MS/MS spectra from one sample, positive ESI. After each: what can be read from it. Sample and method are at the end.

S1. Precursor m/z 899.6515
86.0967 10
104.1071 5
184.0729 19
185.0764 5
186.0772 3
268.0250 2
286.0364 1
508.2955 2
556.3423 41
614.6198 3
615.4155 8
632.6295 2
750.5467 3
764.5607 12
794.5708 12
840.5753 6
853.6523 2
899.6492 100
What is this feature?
Fragments with one fitting formula: 104.1071 C5H14NO+, 86.0967 C5H12N+. RT 833 s. Collision energy 25.

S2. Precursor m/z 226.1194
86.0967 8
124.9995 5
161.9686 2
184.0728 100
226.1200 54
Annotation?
Formula candidates: C8H21NO4P+, score 0.44. Mass differences fit C3H6 to 184.0728. Fragments with one fitting formula: 86.0967 C5H12N+. RT 832 s. Collision energy 25.

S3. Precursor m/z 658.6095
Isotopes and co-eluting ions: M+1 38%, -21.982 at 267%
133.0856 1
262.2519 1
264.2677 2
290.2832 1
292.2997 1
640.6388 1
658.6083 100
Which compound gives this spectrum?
Composition C41H81NNaO3+; not identified further. Another ion of the same compound would help confirm this. RT 838 s. Collision energy 25.

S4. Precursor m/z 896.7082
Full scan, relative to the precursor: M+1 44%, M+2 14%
86.0968 3
184.0727 100 C5H15NO4P+
896.7073 7 precursor
Identity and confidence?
Probably PC 44:3, C52H98NO8P, as [M+H]+. RT 830 s. Collision energy 25.

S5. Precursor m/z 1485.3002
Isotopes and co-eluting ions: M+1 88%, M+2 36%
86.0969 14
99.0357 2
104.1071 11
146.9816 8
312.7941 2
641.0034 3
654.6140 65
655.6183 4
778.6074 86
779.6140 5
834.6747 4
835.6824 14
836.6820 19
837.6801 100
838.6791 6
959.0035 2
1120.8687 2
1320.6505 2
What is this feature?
Fragments with one fitting formula: 104.1071 C5H14NO+, 86.0969 C5H12N+. RT 842 s. Collision energy 25.

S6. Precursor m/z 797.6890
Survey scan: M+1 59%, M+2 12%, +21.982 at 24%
86.0967 6 C5H12N+
104.1071 2
124.9997 2
184.0728 100 C5H15NO4P+
264.2679 7 C18H34N+
614.6222 4 C42H80NO+
738.6157 2
797.6877 13 precursor
What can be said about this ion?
Ion formula probably C47H94N2O5P+. Another ion of the same compound would help confirm this. RT 829 s. Collision energy 25.

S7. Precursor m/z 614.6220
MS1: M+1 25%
264.2679 100 C18H34N+
313.2729 2
579.5331 4
614.6219 18 precursor
Best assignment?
Ion formula probably C42H80NO+. RT 828 s. Collision energy 25.

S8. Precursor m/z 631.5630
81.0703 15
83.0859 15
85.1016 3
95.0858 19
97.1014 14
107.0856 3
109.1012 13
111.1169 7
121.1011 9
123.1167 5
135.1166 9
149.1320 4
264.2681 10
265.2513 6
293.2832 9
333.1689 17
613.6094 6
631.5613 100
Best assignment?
Fragments with one fitting formula: 149.1320 C11H17+, 135.1166 C10H15+, 123.1167 C9H15+, 121.1011 C9H13+, 111.1169 C8H15+, 109.1012 C8H13+, 107.0856 C8H11+, 97.1014 C7H13+, 95.0858 C7H11+, 85.1016 C6H13+, 83.0859 C6H11+, 81.0703 C6H9+. RT 829 s. Collision energy 25.

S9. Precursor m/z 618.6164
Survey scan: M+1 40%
81.0704 2 C6H9+
83.0860 2 C6H11+
95.0858 3 C7H11+
97.1014 2 C7H13+
109.1013 2 C8H13+
123.1167 1 C9H15+
250.2524 2 C17H32N+
252.2679 21 C17H34N+
263.2552 1
264.2676 4
266.2833 3
268.2632 3 C17H34NO+
270.2784 9 C17H36NO+
284.2940 4 C18H38NO+
352.3568 1 C23H46NO+
378.3733 1 C25H48NO+
600.6058 15
618.6174 100 precursor
Identity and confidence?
Ion formula probably C41H80NO2+. Another ion of the same compound would help confirm this. RT 838 s. Collision energy 25.

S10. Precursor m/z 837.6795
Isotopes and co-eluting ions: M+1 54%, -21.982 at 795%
86.0968 15 C5H12N+
146.9815 13 C2H5NaO4P+
614.6235 3
654.6141 100 C42H81NNaO2+
778.6062 80
837.6797 40 precursor
Best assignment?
Probably SM 42:1;O2, C47H95N2O6P, as [M+Na]+. RT 834 s. Collision energy 25.

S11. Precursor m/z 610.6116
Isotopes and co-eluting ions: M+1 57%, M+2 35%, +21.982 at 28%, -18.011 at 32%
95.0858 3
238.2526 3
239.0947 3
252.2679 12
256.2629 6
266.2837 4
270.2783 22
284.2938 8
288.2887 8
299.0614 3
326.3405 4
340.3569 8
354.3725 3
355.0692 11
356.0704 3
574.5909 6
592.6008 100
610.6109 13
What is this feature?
Composition C39H80NO3+; not identified further. RT 839 s. Collision energy 25.

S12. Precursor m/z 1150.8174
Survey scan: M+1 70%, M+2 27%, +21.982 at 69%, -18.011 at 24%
252.2678 8 C17H34N+
264.2679 100 C18H34N+
266.2840 3
278.2835 37 C19H36N+
282.2785 12 C18H36NO+
292.2988 8
296.2939 4
616.6407 5
628.6370 21
630.6511 4
646.6479 71 C43H84NO2+
808.6995 6
970.7534 7
1132.8044 10
Which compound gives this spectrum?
C61H116NO18+; most likely C61H115NO18 as [M+H]+. No structure assigned. RT 837 s. Collision energy 25.
Candidates for C61H115NO18 [M+H]+, with the chance of each: 0.15 CCCCCCCCCCCCCC=CC(O)C(COC1OC(CO)C(OC2OC(CO)C(OC3OC(CO)C(O)C(O)C3O)C(O)C2O)C(O)C1O)NC(=O)CCCCCCCCCCCCCCCCCCCCCCCC; 0.11 CCCCCCCCCCCCCCCCCCCCCCCC(=O)NC(COC1OC(COC2OC(COC3OC(CO)C(O)C(O)C3O)C(O)C(O)C2O)C(O)C(O)C1O)C(O)C=CCCCCCCCCCCCC(C)C; 0.74 other

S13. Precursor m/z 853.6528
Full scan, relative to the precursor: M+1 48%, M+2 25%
86.0967 25 C5H12N+
104.1071 4
162.9552 54 C2H5KO4P+
184.0728 14
206.0544 3
416.3852 2
418.2162 3
438.0605 4
670.5883 15
794.5801 100
853.6544 59 precursor
What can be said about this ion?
Composition C47H95KN2O6P+; not identified further. Another ion of the same compound would help confirm this. RT 836 s. Collision energy 25.

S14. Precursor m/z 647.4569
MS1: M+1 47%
147.1163 1 C11H15+
189.1634 1 C14H21+
291.1137 1 C16H20O3P+
347.1762 5 C20H28O3P+
385.2284 2
403.2390 1 C24H36O3P+
441.2906 10
591.3938 3
647.4568 100 precursor
Best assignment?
[M+H]+ of C42H63O3P; a weak lead is Irgafos 168, CC(C)(C)c1ccc(OP(Oc2ccc(C(C)(C)C)cc2C(C)(C)C)Oc2ccc(C(C)(C)C)cc2C(C)(C)C)c(C(C)(C)C)c1 or something close to it. Likely class: Benzene and substituted derivatives. RT 830 s. Collision energy 25.
Candidates for C42H63O3P [M+H]+, with the chance of each: 0.31 Irgafos 168, CC(C)(C)c1ccc(OP(Oc2ccc(C(C)(C)C)cc2C(C)(C)C)Oc2ccc(C(C)(C)C)cc2C(C)(C)C)c(C(C)(C)C)c1; 0.07 tris(3,5-ditert-butylphenyl) phosphite, CC(C)(C)c1cc(OP(Oc2cc(C(C)(C)C)cc(C(C)(C)C)c2)Oc2cc(C(C)(C)C)cc(C(C)(C)C)c2)cc(C(C)(C)C)c1; 0.62 other

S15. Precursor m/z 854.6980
86.0967 15 C5H12N+
162.9553 24
184.0728 100 C5H15NO4P+
671.5929 5
794.5804 3
795.5832 39
Best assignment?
C50H97NO7P+; most likely C50H96NO7P as [M+H]+. No structure assigned. Likely class: Glycerophospholipids. The spectrum may be mixed. RT 836 s. Collision energy 25.

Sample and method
Organism: Homo sapiens
Mass spectrometer: ABI Sciex 6600 TripleTOF
Study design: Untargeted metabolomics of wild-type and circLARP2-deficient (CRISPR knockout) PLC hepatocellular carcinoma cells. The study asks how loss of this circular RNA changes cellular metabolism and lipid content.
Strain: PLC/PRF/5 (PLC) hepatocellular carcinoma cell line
Genotype: wild type
Material: Cultured cells
This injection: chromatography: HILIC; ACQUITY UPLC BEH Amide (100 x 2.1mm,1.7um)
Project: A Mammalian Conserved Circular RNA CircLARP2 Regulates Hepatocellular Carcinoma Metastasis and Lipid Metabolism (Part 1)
